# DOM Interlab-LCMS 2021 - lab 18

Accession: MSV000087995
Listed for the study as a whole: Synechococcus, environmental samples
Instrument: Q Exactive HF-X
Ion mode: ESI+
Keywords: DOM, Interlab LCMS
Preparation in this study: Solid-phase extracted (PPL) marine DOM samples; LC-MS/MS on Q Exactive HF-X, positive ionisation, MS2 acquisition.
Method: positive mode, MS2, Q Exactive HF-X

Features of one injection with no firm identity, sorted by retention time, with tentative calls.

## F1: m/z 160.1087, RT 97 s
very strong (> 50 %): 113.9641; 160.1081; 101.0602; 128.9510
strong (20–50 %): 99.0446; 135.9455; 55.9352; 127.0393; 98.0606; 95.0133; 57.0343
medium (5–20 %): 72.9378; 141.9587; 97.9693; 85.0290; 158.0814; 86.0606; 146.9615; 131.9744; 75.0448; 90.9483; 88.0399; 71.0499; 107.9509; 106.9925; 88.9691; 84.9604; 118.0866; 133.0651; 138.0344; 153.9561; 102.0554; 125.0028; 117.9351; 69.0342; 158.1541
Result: Best ion formula, uncertain: C6H14N3O2+. Some main peaks are unassigned, so the spectrum may be mixed.

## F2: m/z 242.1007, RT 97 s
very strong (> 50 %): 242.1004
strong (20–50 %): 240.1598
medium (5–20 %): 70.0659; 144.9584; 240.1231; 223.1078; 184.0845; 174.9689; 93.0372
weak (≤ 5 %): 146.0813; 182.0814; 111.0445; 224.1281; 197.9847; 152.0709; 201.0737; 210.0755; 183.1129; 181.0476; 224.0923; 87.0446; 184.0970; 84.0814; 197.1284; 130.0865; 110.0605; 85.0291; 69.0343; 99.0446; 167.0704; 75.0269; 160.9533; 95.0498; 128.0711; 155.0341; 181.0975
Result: Ion formula C9H17NNaO5+; adduct and structure open. This ion alone may not settle the call.

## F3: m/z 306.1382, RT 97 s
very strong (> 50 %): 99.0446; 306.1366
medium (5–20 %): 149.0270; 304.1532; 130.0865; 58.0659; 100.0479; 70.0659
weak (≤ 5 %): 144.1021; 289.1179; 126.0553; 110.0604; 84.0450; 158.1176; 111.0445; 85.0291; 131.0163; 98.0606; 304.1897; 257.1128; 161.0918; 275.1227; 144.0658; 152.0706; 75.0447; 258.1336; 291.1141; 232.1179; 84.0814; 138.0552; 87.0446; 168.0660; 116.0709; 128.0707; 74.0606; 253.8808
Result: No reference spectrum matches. Candidate ion formulas, none certain: C13H24NO5S+ (75% of fragment height). Top candidate: [M+H]+ of C13H23NO5S. Assuming C13H24NO5S+: fragments: 149.0270 C5H9O3S+, 144.1021 C7H14NO2+, 130.0865 C6H12NO2+, 126.0553 C6H8NO2+, 99.0446 C5H7O2+, 70.0659 C4H8N+, 58.0659 C3H8N+.

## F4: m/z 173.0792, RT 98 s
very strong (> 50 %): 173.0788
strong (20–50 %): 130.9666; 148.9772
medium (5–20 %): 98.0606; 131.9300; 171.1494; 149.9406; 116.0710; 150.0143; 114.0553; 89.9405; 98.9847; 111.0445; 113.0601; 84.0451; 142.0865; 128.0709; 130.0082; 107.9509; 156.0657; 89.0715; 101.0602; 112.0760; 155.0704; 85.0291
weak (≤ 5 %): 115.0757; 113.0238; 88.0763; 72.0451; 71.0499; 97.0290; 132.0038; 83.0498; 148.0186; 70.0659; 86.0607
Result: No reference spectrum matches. Formula: undetermined. By mass alone: 116.0710 C5H10NO2+, 114.0553 C5H8NO2+, 113.0238 C5H5O3+, 101.0602 C5H9O2+, 98.0606 C5H8NO+, 97.0290 C5H5O2+, 70.0659 C4H8N+.

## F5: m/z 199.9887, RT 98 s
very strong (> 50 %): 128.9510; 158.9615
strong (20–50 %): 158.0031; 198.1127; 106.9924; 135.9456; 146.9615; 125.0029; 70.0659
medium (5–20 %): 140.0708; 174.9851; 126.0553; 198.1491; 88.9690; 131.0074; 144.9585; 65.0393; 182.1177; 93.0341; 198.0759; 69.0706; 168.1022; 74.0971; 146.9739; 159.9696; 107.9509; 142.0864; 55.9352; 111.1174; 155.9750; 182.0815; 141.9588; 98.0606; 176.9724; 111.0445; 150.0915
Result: Likely iron adduct ion: FeC5H8N2O3+. This scan alone may not settle the call.

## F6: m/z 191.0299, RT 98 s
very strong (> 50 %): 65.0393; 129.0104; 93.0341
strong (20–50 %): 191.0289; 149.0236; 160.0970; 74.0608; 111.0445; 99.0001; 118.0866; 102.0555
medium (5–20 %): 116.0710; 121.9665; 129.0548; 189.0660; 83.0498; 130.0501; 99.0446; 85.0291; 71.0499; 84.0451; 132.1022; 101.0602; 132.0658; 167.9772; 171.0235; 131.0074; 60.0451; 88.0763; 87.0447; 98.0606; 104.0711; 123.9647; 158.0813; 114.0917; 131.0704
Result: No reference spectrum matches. Formula: undetermined. By mass alone: 111.0445 C6H7O2+, 65.0393 C5H5+, 60.0451 C2H6NO+.

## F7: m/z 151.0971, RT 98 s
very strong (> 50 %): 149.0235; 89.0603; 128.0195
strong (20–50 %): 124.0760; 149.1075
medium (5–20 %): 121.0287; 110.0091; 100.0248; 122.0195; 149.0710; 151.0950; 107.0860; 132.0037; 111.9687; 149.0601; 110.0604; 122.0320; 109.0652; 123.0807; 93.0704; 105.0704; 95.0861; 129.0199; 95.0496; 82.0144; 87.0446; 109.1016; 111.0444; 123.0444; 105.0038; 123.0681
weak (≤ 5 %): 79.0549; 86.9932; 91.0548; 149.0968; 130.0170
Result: Ion C6H15O4+, likely [M+H]+ of C6H14O4; structure open.

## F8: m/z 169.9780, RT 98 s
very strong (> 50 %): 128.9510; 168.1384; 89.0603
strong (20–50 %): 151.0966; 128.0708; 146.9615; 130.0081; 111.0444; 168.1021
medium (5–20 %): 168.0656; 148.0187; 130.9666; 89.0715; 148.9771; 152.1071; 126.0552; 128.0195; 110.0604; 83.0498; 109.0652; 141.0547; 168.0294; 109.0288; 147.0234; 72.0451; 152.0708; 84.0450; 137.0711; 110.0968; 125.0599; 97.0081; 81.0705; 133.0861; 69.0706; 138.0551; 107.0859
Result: Likely iron adduct ion: FeC4H6N2O2+. This scan alone may not settle the call.
